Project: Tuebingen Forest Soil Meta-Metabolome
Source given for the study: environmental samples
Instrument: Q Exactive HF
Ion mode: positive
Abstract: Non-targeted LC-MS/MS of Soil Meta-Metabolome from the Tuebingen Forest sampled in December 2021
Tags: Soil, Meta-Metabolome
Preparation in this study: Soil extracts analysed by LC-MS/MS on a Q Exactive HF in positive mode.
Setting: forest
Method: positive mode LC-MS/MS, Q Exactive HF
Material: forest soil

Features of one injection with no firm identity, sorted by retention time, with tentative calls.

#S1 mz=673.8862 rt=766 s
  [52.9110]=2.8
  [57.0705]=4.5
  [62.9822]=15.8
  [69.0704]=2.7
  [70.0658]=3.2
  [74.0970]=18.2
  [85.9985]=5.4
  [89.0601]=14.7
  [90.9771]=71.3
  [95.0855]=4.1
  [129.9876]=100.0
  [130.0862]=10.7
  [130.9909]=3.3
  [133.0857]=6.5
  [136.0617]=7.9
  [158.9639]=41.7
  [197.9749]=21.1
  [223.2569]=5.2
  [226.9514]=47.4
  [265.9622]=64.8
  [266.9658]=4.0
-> Likely inorganic or metal-containing ion. (p = 0.80)

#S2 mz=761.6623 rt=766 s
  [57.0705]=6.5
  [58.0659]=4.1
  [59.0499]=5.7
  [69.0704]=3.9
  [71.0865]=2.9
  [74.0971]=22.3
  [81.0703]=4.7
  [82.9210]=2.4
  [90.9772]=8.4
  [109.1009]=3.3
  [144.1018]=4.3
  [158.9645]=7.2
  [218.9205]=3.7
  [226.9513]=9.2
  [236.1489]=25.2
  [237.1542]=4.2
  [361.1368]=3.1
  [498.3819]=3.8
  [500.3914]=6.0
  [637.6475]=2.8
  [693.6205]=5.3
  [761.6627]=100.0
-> Low-mass fragments fit 144.1018 C7H14NO2+, 81.0703 C6H9+, 69.0704 C5H9+. No confident formula. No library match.

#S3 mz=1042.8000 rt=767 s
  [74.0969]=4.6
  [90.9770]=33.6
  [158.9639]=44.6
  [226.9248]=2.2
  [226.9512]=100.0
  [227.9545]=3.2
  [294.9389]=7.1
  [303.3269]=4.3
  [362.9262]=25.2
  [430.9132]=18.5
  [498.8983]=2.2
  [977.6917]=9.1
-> Likely salt cluster ion: C15H11O26F6Na14+. (p = 0.90)

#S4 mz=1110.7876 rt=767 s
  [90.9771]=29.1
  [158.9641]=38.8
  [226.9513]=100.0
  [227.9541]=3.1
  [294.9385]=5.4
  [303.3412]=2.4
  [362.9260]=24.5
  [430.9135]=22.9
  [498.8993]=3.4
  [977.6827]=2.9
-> Likely salt cluster ion: C16H12O28F6Na15+. (p = 0.89)

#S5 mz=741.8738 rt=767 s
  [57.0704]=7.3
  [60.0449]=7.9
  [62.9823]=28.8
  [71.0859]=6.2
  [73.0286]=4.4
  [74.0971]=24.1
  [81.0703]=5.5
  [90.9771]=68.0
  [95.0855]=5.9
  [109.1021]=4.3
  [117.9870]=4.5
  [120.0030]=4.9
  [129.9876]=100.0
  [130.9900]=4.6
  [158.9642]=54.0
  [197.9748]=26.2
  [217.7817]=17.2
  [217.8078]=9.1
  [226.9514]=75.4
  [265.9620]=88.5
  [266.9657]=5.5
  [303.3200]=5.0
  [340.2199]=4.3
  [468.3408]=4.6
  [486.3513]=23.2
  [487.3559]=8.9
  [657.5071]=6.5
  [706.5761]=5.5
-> Low-mass fragments fit 95.0855 C7H11+, 81.0703 C6H9+, 71.0859 C5H11+, 60.0449 C2H6NO+, 57.0704 C4H9+. No confident formula. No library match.

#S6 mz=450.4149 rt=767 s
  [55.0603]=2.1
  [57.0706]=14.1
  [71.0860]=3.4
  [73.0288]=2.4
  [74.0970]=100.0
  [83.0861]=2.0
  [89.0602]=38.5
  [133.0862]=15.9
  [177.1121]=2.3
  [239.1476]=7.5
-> Tentative composition C25H56NO5+. (p = 0.66).
Fragment ions: 57.0706: C4H9+

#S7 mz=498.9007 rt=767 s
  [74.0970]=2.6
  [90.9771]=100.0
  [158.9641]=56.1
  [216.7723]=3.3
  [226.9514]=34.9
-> Likely salt cluster ion: C7H3O10F6Na6+. (p = 0.96)

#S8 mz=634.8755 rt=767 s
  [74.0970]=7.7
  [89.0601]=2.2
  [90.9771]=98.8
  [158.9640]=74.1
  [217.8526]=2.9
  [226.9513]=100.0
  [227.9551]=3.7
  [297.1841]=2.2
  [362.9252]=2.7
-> Likely inorganic or metal-containing ion. (p = 0.80)

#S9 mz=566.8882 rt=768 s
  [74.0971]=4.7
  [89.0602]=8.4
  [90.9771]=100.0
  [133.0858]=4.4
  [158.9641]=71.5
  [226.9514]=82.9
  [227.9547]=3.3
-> Likely inorganic or metal-containing ion. (p = 0.80)

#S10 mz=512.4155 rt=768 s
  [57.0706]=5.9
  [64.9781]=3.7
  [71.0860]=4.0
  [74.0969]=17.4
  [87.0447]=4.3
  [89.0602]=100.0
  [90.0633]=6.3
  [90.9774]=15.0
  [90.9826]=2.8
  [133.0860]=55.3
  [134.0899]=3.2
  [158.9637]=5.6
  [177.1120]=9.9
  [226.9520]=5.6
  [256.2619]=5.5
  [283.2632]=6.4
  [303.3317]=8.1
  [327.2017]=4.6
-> Tentatively Dodecylheptaglycol, CCCCCCCCCCCCOCCOCCOCCOCCOCCOCCOCCO or a related isomer (C26H54O8, [M+NH4]+). Class: Organooxygen compounds. (p = 0.59).
Ranked candidates for C26H54O8 [M+NH4]+: Dodecylheptaglycol, CCCCCCCCCCCCOCCOCCOCCOCCOCCOCCOCCO, p=0.59 | not listed, p=0.41
Fragment ions: 57.0706: C4H9+ | 71.0860: C5H11+ | 87.0447: C4H7O2+ | 89.0602: C4H9O2+ | 133.0860: C6H13O3+ | 177.1120: C8H17O4+ | 327.2017: C14H31O8+ loss of C12H27N

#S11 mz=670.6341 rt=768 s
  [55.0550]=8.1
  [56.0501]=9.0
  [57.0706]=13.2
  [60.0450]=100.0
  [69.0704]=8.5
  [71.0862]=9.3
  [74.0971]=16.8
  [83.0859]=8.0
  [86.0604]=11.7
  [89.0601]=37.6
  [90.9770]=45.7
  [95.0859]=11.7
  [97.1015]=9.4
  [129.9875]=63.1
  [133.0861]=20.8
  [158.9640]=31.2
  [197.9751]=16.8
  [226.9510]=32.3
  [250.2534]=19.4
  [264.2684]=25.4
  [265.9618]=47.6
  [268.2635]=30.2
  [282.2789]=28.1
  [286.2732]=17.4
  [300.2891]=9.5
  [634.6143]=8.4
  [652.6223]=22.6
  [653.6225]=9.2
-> Likely the lipid Cer 41:0;O4 (C41H83NO5, [M+H]+). (p = 0.86).
Fragment ions: 55.0550: C4H7+ | 56.0501: C3H6N+ | 57.0706: C4H9+ | 60.0450: C2H6NO+ | 69.0704: C5H9+ | 71.0862: C5H11+ | 74.0971: C4H12N+ | 83.0859: C6H11+ | 86.0604: C4H8NO+ | 95.0859: C7H11+ | 97.1015: C7H13+ | 250.2534: C17H32N+ | 264.2684: C18H34N+ | 268.2635: C17H34NO+ | 282.2789: C18H36NO+ | 634.6143: C41H80NO3+ loss of 2 H2O

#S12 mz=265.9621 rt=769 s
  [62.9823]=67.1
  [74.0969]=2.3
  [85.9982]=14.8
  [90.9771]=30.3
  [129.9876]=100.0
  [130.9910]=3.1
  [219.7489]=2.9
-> Likely inorganic or metal-containing ion. (p = 0.80)

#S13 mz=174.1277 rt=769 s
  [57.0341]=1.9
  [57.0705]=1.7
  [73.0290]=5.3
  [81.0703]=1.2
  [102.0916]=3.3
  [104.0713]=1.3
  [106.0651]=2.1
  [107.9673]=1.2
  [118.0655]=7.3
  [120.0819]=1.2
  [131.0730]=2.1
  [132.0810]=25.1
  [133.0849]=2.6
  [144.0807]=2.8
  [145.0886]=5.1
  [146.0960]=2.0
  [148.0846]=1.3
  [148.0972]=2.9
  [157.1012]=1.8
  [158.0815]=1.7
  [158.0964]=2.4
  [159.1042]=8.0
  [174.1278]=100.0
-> Likely 2,2,4-Trimethyl-1,2-dihydroquinoline, CC1=CC(C)(C)Nc2ccccc21 (C12H15N, [M+H]+). Class: Quinolines and derivatives. (p = 0.74).
Ranked candidates for C12H15N [M+H]+: 2,2,4-Trimethyl-1,2-dihydroquinoline, CC1=CC(C)(C)Nc2ccccc21, p=0.74 | not listed, p=0.26
Fragment ions: 57.0705: C4H9+ loss of C8H7N | 81.0703: C6H9+ loss of C6H7N | 106.0651: C7H8N+ loss of C5H8 | 118.0655: C8H8N+ loss of C4H8 | 120.0819: C8H10N+ loss of C4H6 | 132.0810: C9H10N+ loss of C3H6 | 144.0807: C10H10N+ loss of C2H6 | 145.0886: C10H11N+• | 146.0960: C10H12N+ loss of C2H4 | 157.1012: C12H13+ loss of NH3 | 158.0964: C11H12N+ loss of CH4 | 159.1042: C11H13N+• | 174.1278: C12H16N+ (precursor)

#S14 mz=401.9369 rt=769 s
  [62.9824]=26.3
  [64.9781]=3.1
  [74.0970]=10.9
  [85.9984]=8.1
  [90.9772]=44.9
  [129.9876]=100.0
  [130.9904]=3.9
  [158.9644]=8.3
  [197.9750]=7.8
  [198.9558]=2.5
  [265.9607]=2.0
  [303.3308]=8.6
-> Likely inorganic or metal-containing ion. (p = 0.80)

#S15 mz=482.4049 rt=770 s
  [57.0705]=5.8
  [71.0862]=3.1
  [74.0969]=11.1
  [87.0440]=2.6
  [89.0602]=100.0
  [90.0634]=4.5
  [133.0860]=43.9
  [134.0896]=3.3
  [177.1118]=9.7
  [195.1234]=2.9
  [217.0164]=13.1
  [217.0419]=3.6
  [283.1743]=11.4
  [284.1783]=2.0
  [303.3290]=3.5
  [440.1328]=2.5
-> Likely formula C25H52O7 ([M+NH4]+, ion C25H56NO7+). Class: Organooxygen compounds. (p = 0.89).
Ranked candidates for C25H52O7 [M+NH4]+: CCCCCCCCCCCCCOCCOCCOCCOCCOCCOCCO, p=0.28 | CCCCCCCCCCCC(C)OCCOCCOCCOCCOCCOCCO (in silico), p=0.06 | not listed, p=0.66
Fragment ions: 57.0705: C4H9+
